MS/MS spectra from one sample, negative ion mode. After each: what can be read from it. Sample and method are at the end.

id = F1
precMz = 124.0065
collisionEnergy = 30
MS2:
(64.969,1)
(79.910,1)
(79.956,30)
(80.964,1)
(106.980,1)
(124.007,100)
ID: Reads as inorganic or metal-containing ion. Confidence 0.80. Retention 10.1 min.

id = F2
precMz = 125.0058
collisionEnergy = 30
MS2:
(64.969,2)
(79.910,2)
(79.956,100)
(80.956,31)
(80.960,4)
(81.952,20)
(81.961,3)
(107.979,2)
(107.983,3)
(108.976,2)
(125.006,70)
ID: Reads as inorganic or metal-containing ion. Confidence 0.80. The spectrum may be mixed. Retention 10.1 min.

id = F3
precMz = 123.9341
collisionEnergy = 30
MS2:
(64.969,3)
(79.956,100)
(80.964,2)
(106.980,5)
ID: Reads as inorganic or metal-containing ion. Confidence 0.80. The spectrum may be mixed. Retention 10.1 min.

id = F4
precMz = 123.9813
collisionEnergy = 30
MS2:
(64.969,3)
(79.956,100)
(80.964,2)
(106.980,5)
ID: Reads as inorganic or metal-containing ion. Confidence 0.80. The spectrum may be mixed. Retention 10.1 min.

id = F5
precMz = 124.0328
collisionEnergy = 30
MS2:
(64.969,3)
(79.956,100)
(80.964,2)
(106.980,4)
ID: Reads as inorganic or metal-containing ion. Confidence 0.80. The spectrum may be mixed. Retention 10.1 min.

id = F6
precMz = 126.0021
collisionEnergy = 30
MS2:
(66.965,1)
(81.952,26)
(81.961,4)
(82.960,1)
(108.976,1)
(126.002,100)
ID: Reads as inorganic or metal-containing ion. Confidence 0.80. Retention 10.1 min.

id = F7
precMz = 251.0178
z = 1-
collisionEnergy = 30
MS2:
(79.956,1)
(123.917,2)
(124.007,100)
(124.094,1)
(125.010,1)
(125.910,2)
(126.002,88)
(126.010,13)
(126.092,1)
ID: Best ion formula, uncertain: C4H13N2O6S2-. The selected precursor is its M+2 isotope peak. Confidence 0.72. Retention 10.1 min.

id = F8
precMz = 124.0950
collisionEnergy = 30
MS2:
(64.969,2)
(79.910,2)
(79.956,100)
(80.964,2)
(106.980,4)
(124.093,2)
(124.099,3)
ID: Reads as inorganic or metal-containing ion. Confidence 0.80. The spectrum may be mixed. Retention 10.1 min.

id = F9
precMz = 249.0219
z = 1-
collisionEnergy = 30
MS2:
(79.956,1)
(124.007,100) (C2H6NO3S-)
ID: Best ion formula, uncertain: C4H13N2O6S2-. Confidence 0.84. Retention 10.1 min.

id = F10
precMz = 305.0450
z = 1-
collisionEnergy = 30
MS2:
(50.966,6)
(59.013,7) (C2H3O2-)
(74.024,15) (C2H4NO2-)
(99.056,12) (C4H7N2O-)
(128.034,63) (C5H6NO3-)
(134.139,8)
(143.045,100) (C5H7N2O3-)
(146.045,8) (C5H8NO4-)
(153.066,8) (C7H9N2O2-)
(155.173,7)
(160.006,22) (C5H6NO3S-)
(167.045,12) (C7H7N2O3-)
(177.033,8) (C5H9N2O3S-)
(179.046,18) (C8H7N2O3-)
(187.061,9) (C8H11O5-)
(210.077,7) (C10H12NO4- loss of HNO3S)
(210.088,29)
(226.055,15)
(229.210,8)
(254.050,15)
(254.077,19)
(272.089,19)
(289.194,8)
ID: C10H13N2O7S-; most likely C10H14N2O7S as [M-H]-. No structure assigned. Likely class: Carboxylic acids and derivatives. This scan alone may not settle the call. Confidence 0.83. Retention 10.2 min.
Ranked candidates for C10H14N2O7S [M-H]-: N-(4-oxoglutaryl)-cysteinylglycine, O=C(O)CNC(=O)C(CS)NC(=O)CCC(=O)C(=O)O 14%; something else 86%

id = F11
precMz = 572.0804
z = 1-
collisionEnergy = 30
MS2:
(78.958,100) (O3P-)
(96.969,22) (H2O4P-)
(110.984,3)
(134.046,9) (C5H4N5-)
(158.925,16)
(174.979,6)
(176.935,1)
(192.991,2)
(207.006,3)
(211.001,6)
(225.017,3)
(235.802,1)
(243.028,7)
(272.957,32)
(304.983,94)
(322.995,1)
(328.023,1)
(328.045,26)
(346.056,54)
(408.012,66)
(437.025,1)
(572.080,27) (precursor)
ID: [M-H]- of C16H25N5O14P2; a weak lead is COC1OC(COP(=O)(O)OP(=O)(O)OCC2OC(n3cnc4c(N)ncnc43)C(O)C2O)C(O)C1O or something close to it. Likely class: Purine nucleotides. Confidence 0.53. Retention 10.2 min.
Ranked candidates for C16H25N5O14P2 [M-H]-: CC1OC(OP(=O)(O)OP(=O)(O)OCC2OC(n3cnc4c(N)ncnc43)C(O)C2O)C(O)C(O)C1O 30%; COC1OC(COP(=O)(O)OP(=O)(O)OCC2OC(n3cnc4c(N)ncnc43)C(O)C2O)C(O)C1O 14%; CC(OP(=O)(OCC1OC(n2cnc3c(N)ncnc32)C(O)C1O)OP(=O)(O)O)C(O)C(O)C(O)C=O 4%; something else 52%

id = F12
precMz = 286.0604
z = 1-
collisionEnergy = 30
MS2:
(79.956,1)
(80.964,2)
(124.006,4) (C2H6NO3S-)
(166.017,100) (C4H8NO4S-)
(286.060,2) (precursor)
ID: C8H16NO8S-; most likely C8H17NO8S as [M-H]-. No structure assigned. Confidence 0.75. Retention 10.2 min.
Ranked candidates for C8H17NO8S [M-H]-: O=S(=O)(O)CCNC1OC(CO)C(O)C(O)C1O 11%; O=CC(NCCS(=O)(=O)O)C(O)C(O)C(O)CO (in silico) 6%; O=C(CNCCS(=O)(=O)O)C(O)C(O)C(O)CO 4%; something else 79%

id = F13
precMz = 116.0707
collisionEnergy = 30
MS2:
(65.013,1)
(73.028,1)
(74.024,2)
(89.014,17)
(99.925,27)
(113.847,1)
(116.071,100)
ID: Best ion formula, uncertain: C5H10NO2-. This scan alone may not settle the call. Retention 10.2 min.

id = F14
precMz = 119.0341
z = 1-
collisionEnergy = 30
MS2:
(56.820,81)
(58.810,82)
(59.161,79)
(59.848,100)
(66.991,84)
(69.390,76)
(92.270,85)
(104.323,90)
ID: Best ion formula, uncertain: C4H7O4-. Another ion of the same compound would help confirm this. Much of the strong signal is not assigned to this ion. Retention 10.2 min.

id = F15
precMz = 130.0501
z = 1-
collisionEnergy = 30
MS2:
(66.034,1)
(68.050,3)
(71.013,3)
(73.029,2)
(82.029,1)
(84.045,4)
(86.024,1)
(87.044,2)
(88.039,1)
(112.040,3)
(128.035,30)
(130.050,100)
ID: Ion formula C5H8NO3-; adduct and structure open. Retention 10.3 min.

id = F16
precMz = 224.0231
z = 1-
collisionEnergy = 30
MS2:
(123.917,1)
(124.007,100) (C2H6NO3S-)
(224.023,8) (precursor)
ID: Best ion formula, uncertain: C6H10NO6S-. Confidence 0.73. Retention 10.3 min.

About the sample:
Source: Mus musculus
Instrument: Thermo Q Exactive HF-X Orbitrap
Preparation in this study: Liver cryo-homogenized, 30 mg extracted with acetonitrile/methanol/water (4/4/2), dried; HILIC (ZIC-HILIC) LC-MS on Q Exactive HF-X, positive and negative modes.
Run details: genotype: hepatic Pptc7 knockout; treatment: fasting 18 h; method: HILIC negative mode; material: Liver; extract: acetonitrile/methanol/water 4/4/2
Study: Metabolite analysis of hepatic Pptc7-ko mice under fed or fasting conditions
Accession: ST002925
